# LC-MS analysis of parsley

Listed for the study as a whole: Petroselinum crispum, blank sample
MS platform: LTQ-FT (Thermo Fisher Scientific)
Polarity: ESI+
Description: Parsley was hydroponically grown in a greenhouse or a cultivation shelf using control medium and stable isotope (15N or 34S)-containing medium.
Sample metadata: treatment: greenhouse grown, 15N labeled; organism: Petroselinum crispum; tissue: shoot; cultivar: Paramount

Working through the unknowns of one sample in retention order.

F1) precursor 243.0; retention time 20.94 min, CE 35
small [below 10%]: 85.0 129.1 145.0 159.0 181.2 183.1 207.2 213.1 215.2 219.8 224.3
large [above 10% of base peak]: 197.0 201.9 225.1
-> Tentative composition C7H8KO7+. This ion alone may not settle the call.

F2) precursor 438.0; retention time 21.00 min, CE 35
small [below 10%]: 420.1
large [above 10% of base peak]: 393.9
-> Reads as inorganic or metal-containing ion. A better scan would help confirm this.

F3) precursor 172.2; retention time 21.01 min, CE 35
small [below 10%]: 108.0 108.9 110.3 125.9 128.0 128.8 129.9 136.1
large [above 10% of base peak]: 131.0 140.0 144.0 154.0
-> Tentative composition C10H22NO+. A better scan would help confirm this.

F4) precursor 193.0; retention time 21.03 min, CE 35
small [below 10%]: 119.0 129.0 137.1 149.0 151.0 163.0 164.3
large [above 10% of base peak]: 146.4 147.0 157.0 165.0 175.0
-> Tentative composition C6H9O7+. This ion alone may not settle the call. The spectrum may be mixed.

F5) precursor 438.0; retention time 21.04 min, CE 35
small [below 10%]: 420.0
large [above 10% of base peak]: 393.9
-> Reads as inorganic or metal-containing ion. A better scan would help confirm this.

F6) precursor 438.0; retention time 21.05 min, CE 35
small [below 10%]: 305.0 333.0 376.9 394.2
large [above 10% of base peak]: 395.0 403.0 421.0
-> Reads as inorganic or metal-containing ion. A better scan would help confirm this.

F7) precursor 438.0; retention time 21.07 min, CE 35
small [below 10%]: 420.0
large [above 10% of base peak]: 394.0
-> Reads as inorganic or metal-containing ion. A better scan would help confirm this.

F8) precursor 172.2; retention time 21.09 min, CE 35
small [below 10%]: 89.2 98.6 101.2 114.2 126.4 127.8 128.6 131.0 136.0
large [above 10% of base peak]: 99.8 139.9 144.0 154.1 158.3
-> Tentative composition C10H22NO+. A better scan would help confirm this.

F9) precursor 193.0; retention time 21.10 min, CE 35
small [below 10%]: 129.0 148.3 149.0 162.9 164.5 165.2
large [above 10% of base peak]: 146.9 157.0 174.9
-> Tentative composition C6H9O7+. This ion alone may not settle the call. The spectrum may be mixed.

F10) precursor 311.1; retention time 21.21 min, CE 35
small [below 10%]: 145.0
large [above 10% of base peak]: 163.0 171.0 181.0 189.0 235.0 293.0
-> Tentative composition C12H15N4O4S+. This spectrum alone may not be enough to confirm it.

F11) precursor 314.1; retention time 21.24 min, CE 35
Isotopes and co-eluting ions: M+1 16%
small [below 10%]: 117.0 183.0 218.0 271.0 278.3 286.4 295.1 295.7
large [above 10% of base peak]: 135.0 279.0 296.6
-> Tentative composition C11H24NO9+. This spectrum alone may not be enough to confirm it.

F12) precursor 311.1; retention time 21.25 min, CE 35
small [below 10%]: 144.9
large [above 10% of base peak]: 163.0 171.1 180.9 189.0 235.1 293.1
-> Tentative composition C12H15N4O4S+. This spectrum alone may not be enough to confirm it.

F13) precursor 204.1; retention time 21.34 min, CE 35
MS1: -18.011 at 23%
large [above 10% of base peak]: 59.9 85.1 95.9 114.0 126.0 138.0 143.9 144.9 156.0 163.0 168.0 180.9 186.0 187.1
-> Tentative composition C8H14NO5+. This spectrum alone may not be enough to confirm it.

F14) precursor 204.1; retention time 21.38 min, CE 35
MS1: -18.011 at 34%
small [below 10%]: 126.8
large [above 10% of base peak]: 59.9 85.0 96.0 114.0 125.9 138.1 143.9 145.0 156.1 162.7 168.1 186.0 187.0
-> Tentative composition C8H14NO5+. This spectrum alone may not be enough to confirm it.

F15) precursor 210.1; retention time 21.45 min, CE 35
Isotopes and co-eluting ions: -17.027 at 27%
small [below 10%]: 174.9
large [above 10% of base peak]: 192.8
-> The ion is C6H12NO7+. A better scan would help confirm this.

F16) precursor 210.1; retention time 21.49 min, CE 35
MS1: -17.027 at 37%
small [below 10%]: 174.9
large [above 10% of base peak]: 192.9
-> The ion is C6H12NO7+. A better scan would help confirm this.

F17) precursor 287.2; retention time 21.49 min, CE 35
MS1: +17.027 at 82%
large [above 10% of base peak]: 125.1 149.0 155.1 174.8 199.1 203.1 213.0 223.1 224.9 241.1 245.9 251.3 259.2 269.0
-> Tentative composition C16H31O4+. This spectrum alone may not be enough to confirm it.

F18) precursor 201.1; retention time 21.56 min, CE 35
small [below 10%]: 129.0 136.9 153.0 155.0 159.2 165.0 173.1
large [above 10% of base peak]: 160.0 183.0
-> Tentative composition C9H13O5+. This spectrum alone may not be enough to confirm it. The spectrum may be mixed.

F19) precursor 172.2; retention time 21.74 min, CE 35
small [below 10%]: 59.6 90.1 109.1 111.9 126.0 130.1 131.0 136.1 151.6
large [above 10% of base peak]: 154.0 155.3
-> Tentative composition C10H22NO+. A better scan would help confirm this.

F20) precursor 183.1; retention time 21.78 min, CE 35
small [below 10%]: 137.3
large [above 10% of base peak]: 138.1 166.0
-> Tentative composition C9H12NO3+. What was isolated is the M+1 isotope of that ion. The spectrum may be mixed.

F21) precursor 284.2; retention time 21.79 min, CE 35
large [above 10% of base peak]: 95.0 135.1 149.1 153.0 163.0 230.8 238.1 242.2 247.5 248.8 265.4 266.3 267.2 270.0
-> Tentative composition C11H26NO7+. This spectrum alone may not be enough to confirm it.

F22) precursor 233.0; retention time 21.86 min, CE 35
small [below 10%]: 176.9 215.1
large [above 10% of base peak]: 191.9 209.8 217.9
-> Reads as inorganic or metal-containing ion. A better scan would help confirm this.

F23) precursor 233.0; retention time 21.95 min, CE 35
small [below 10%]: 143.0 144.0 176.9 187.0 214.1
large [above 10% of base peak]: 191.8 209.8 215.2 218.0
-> Reads as inorganic or metal-containing ion. A better scan would help confirm this. The spectrum may be mixed.

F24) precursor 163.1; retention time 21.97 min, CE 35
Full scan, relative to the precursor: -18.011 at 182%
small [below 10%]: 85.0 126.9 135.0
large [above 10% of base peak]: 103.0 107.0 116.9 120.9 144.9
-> Tentative composition C6H11O5+. A better scan would help confirm this.

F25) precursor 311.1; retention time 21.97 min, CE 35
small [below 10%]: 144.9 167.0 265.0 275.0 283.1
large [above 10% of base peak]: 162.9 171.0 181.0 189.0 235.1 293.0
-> Tentative composition C12H15N4O4S+. This spectrum alone may not be enough to confirm it.

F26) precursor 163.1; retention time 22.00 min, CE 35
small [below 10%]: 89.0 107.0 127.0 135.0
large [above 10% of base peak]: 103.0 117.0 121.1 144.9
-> Tentative composition C6H11O5+. A better scan would help confirm this. The spectrum may be mixed.

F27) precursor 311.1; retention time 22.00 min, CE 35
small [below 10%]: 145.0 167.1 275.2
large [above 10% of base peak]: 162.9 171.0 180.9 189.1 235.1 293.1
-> Tentative composition C12H15N4O4S+. This spectrum alone may not be enough to confirm it.

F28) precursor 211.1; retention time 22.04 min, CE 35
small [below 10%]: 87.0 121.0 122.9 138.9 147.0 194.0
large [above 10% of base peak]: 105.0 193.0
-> Tentative composition C7H15O5S+. This spectrum alone may not be enough to confirm it.

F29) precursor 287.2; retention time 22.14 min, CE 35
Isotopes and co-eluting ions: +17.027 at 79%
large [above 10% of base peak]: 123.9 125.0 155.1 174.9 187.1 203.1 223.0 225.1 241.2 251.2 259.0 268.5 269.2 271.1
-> Tentative composition C16H31O4+. This spectrum alone may not be enough to confirm it.
